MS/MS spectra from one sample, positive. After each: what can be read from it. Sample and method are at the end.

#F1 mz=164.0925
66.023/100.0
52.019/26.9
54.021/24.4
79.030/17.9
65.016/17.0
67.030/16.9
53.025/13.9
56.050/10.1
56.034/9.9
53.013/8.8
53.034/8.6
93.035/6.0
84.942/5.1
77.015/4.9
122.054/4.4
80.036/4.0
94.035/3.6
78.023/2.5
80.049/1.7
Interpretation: [M+H]+ of C7H9N5, probably 6-dimethylaminopurine, CN(C)c1ncnc2nc[nH]c12. Estimated probability 0.86. Eluted at 0.5 min.
Fragment ions: 52.019: C3H2N+ | 53.013: C2HN2+ | 56.050: C3H6N+ | 67.030: C3H3N2+ loss of C4H7N3 | 79.030: C4H3N2+ loss of C3H7N3
Structure candidates for C7H9N5 [M+H]+, most likely first: 6-dimethylaminopurine, CN(C)c1ncnc2nc[nH]c12: 0.86 | not listed: 0.14

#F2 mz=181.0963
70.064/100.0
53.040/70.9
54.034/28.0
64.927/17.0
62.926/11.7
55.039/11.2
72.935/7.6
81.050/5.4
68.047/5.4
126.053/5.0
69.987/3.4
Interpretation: Composition C9H13N2O2+; not identified further. This scan alone may not settle the call. Estimated probability 0.98. Eluted at 0.6 min.
Fragment ions: 54.034: C3H4N+ | 70.064: C4H8N+ | 126.053: C6H8NO2+ loss of C3H5N

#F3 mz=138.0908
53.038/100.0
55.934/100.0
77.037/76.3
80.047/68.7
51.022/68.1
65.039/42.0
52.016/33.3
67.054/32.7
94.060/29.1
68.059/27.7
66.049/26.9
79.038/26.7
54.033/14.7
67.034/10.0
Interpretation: Likely formula C8H11NO ([M+H]+, ion C8H12NO+). Estimated probability 0.71. Eluted at 0.6 min.
Fragment ions: 51.022: C4H3+ loss of C4H9NO | 53.038: C4H5+ loss of C4H7NO | 54.033: C3H4N+ loss of C5H8O | 65.039: C5H5+ loss of C3H7NO | 67.054: C5H7+ loss of C3H5NO | 77.037: C6H5+ loss of C2H7NO

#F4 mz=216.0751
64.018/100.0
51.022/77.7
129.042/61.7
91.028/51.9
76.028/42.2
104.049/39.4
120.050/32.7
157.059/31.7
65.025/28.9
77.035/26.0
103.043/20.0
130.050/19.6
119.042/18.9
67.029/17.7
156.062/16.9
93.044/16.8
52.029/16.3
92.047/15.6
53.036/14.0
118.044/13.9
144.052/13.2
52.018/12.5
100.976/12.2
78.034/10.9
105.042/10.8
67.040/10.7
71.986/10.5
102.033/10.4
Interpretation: Likely formula C11H9N3O2 ([M+H]+, ion C11H10N3O2+). This scan alone may not settle the call. Estimated probability 0.81. Eluted at 0.6 min.
Fragment ions: 51.022: C4H3+ | 52.018: C3H2N+ | 64.018: C4H2N+ | 67.029: C3H3N2+ | 91.028: C5H3N2+ | 93.044: C5H5N2+ | 102.033: C7H4N+ | 104.049: C7H6N+

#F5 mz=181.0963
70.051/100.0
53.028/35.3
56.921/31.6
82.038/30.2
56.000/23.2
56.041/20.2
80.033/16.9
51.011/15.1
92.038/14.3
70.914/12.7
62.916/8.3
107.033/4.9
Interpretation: Ion formula probably C9H13N2O2+. This scan alone may not settle the call. Estimated probability 0.84. Eluted at 0.6 min.

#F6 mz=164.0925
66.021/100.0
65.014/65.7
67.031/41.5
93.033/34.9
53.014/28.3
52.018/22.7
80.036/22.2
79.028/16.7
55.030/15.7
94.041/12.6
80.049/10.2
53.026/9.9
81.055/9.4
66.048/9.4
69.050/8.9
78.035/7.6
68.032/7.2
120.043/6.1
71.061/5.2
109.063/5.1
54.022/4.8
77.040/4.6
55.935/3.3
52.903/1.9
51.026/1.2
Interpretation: [M+H]+ of C7H9N5, probably 6-dimethylaminopurine, CN(C)c1ncnc2nc[nH]c12. Estimated probability 0.86. Eluted at 0.5 min.
Fragment ions: 52.018: C3H2N+ | 53.014: C2HN2+ | 55.030: C2H3N2+ | 65.014: C3HN2+ loss of C4H9N3 | 71.061: C3H7N2+ loss of C4H3N3 | 78.035: C5H4N+ loss of C2H6N4 | 79.028: C4H3N2+ loss of C3H7N3 | 80.049: C5H6N+ loss of C2H4N4 | 94.041: C4H4N3+ loss of C3H6N2
Structure candidates for C7H9N5 [M+H]+, most likely first: 6-dimethylaminopurine, CN(C)c1ncnc2nc[nH]c12: 0.86 | not listed: 0.14

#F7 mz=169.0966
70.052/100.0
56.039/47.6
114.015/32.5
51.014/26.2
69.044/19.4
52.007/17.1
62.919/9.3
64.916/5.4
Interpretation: Ion formula probably C8H13N2O2+. Estimated probability 0.52. Eluted at 0.6 min.
Fragment ions: 69.044: C3H5N2+
Structure candidates for C8H12N2O2 [M+H]+, most likely first: CC(C)(CO)C(=O)n1ccnc1 (in silico): 0.07 | CC=COC(=O)C1CN=CNC1: 0.03 | not listed: 0.90

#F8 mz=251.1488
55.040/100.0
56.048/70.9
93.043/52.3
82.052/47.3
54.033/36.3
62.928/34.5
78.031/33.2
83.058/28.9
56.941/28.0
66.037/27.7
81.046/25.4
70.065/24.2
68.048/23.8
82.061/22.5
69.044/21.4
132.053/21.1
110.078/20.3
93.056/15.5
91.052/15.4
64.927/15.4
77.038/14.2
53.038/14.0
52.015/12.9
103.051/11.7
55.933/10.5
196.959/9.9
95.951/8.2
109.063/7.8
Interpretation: Low-mass fragments fit 70.065 C4H8N+, 69.044 C3H5N2+, 56.048 C3H6N+, 54.033 C3H4N+. Commonly read as 70.065 (proline immonium), though other structures fit. Formula candidates: C12H19N4O2+, score 0.09. Eluted at 0.5 min.

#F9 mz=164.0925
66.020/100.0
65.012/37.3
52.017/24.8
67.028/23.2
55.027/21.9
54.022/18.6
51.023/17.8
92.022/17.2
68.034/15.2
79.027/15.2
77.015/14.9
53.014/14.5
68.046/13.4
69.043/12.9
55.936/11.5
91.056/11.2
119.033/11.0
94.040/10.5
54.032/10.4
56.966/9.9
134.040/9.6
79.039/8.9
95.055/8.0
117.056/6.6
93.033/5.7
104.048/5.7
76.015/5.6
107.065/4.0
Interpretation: [M+H]+ of C7H9N5; best candidate, uncertain: 6-dimethylaminopurine, CN(C)c1ncnc2nc[nH]c12. Estimated probability 0.54. Eluted at 0.6 min.
Fragment ions: 51.023: C4H3+ | 52.017: C3H2N+ | 53.014: C2HN2+ | 54.032: C3H4N+ | 65.012: C3HN2+ loss of C4H9N3 | 67.028: C3H3N2+ loss of C4H7N3 | 77.015: C4HN2+ loss of C3H9N3 | 94.040: C4H4N3+ loss of C3H6N2
Structure candidates for C7H9N5 [M+H]+, most likely first: 6-dimethylaminopurine, CN(C)c1ncnc2nc[nH]c12: 0.54 | not listed: 0.46

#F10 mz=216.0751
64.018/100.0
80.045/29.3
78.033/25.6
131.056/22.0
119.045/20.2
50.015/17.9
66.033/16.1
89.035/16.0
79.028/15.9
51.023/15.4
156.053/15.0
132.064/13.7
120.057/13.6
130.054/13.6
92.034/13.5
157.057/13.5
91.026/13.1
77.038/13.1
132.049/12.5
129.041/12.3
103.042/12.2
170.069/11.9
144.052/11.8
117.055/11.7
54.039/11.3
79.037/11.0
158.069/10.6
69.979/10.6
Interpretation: Likely formula C11H9N3O2 ([M+H]+, ion C11H10N3O2+). This scan alone may not settle the call. Estimated probability 0.81. Eluted at 0.6 min.
Fragment ions: 51.023: C4H3+ | 64.018: C4H2N+ | 66.033: C4H4N+ | 77.038: C6H5+ | 78.033: C5H4N+ | 79.028: C4H3N2+ | 89.035: C2H5N2O2+ | 158.069: C9H8N3+ loss of C2H2O2 | 170.069: C10H8N3+ loss of CH2O2

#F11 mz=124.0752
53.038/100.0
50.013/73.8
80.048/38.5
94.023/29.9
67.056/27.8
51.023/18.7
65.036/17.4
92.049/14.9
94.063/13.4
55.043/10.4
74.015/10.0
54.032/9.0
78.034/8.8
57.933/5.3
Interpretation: Likely formula C7H9NO ([M+H]+, ion C7H10NO+). Estimated probability 0.85. Eluted at 0.6 min.
Fragment ions: 51.023: C4H3+ loss of C3H7NO | 53.038: C4H5+ loss of C3H5NO | 54.032: C3H4N+ loss of C4H6O | 78.034: C5H4N+ loss of C2H6O | 80.048: C5H6N+ loss of C2H4O | 92.049: C6H6N+ loss of CH4O | 94.063: C6H8N+ loss of CH2O

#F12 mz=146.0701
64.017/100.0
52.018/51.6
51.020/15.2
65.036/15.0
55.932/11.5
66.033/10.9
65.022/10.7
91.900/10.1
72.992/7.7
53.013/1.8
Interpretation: Low-mass fragments fit 72.992 C2HO3+, 52.018 C3H2N+. Formula candidates: C8H8N3+, score 0.43. Eluted at 0.4 min.

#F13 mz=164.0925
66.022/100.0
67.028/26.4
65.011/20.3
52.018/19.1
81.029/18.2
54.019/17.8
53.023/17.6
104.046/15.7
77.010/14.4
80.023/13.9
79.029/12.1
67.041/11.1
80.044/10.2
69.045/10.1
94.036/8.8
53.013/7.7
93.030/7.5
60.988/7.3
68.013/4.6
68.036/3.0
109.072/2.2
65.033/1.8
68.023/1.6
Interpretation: [M+H]+ of C7H9N5, probably 6-dimethylaminopurine, CN(C)c1ncnc2nc[nH]c12. Likely class: Imidazopyrimidines. Estimated probability 0.78. Eluted at 0.6 min.
Fragment ions: 52.018: C3H2N+ | 53.013: C2HN2+ | 69.045: C3H5N2+ loss of C4H5N3 | 79.029: C4H3N2+ loss of C3H7N3 | 80.023: C3H2N3+ loss of C4H8N2
Structure candidates for C7H9N5 [M+H]+, most likely first: 6-dimethylaminopurine, CN(C)c1ncnc2nc[nH]c12: 0.78 | N,N-dimethylpurin-4-amine, CN(C)C12N=CN=CC1=NC=N2: 0.05 | not listed: 0.17

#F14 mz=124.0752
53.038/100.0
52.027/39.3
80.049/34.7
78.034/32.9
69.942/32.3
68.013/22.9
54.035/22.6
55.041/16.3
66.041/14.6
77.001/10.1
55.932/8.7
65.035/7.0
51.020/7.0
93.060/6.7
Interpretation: Likely formula C7H9NO ([M+H]+, ion C7H10NO+). Estimated probability 0.84. Eluted at 0.6 min.
Fragment ions: 53.038: C4H5+ loss of C3H5NO | 54.035: C3H4N+ loss of C4H6O | 68.013: C3H2NO+ loss of C4H8 | 78.034: C5H4N+ loss of C2H6O | 80.049: C5H6N+ loss of C2H4O

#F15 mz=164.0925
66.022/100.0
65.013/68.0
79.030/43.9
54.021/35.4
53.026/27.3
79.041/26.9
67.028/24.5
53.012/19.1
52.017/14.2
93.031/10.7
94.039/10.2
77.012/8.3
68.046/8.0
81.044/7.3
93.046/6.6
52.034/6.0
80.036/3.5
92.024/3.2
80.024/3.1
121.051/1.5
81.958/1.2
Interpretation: [M+H]+ of C7H9N5, probably 6-dimethylaminopurine, CN(C)c1ncnc2nc[nH]c12. Estimated probability 0.87. Eluted at 0.5 min.
Fragment ions: 52.017: C3H2N+ | 53.012: C2HN2+ | 65.013: C3HN2+ loss of C4H9N3 | 67.028: C3H3N2+ loss of C4H7N3 | 77.012: C4HN2+ loss of C3H9N3 | 79.030: C4H3N2+ loss of C3H7N3 | 93.046: C5H5N2+ loss of C2H5N3 | 94.039: C4H4N3+ loss of C3H6N2
Structure candidates for C7H9N5 [M+H]+, most likely first: 6-dimethylaminopurine, CN(C)c1ncnc2nc[nH]c12: 0.87 | not listed: 0.13

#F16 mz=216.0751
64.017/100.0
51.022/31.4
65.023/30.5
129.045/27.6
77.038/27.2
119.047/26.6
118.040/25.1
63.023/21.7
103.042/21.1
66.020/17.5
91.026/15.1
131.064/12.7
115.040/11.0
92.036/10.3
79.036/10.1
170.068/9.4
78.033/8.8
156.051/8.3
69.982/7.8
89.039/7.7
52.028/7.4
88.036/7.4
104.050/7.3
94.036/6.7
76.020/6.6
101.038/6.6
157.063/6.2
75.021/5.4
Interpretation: Likely formula C11H9N3O2 ([M+H]+, ion C11H10N3O2+). This scan alone may not settle the call. Estimated probability 0.80. Eluted at 0.6 min.
Fragment ions: 51.022: C4H3+ | 63.023: C5H3+ | 64.017: C4H2N+ | 77.038: C6H5+ | 78.033: C5H4N+ | 89.039: C7H5+ | 101.038: C8H5+ | 104.050: C7H6N+ | 118.040: C6H4N3+ loss of C5H6O2 | 129.045: C8H5N2+ loss of C3H5NO2

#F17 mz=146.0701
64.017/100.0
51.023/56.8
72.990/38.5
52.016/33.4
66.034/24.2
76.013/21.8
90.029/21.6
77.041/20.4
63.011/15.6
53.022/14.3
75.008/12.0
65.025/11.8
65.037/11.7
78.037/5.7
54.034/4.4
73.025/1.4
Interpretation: Low-mass fragments fit 75.008 C2H3O3+, 66.034 C4H4N+, 51.023 C4H3+. Eluted at 0.4 min.

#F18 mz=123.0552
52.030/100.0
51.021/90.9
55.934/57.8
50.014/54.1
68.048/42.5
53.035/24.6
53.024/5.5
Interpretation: [M+H]+ of C6H6N2O, probably Nicotinamide, NC(=O)c1cccnc1. This scan alone may not settle the call. Estimated probability 0.78. Eluted at 0.4 min.
Fragment ions: 68.048: C4H6N+ loss of C2HNO
Structure candidates for C6H6N2O [M+H]+, most likely first: Nicotinamide, NC(=O)c1cccnc1: 0.78 | not listed: 0.22

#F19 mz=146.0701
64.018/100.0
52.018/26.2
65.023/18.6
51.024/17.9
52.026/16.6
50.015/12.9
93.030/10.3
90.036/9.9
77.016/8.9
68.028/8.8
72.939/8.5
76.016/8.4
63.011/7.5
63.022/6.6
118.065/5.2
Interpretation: Low-mass fragments fit 64.018 C4H2N+, 52.018 C3H2N+, 51.024 C4H3+. Formula candidates: C8H8N3+, score 0.44. Eluted at 0.4 min.

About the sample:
Source: Antarctic bacteria
Mass spectrometer: Agilent QTOF
Preparation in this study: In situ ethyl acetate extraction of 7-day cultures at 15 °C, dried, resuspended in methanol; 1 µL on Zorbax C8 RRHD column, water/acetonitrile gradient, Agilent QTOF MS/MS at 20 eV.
Medium: YES
Title: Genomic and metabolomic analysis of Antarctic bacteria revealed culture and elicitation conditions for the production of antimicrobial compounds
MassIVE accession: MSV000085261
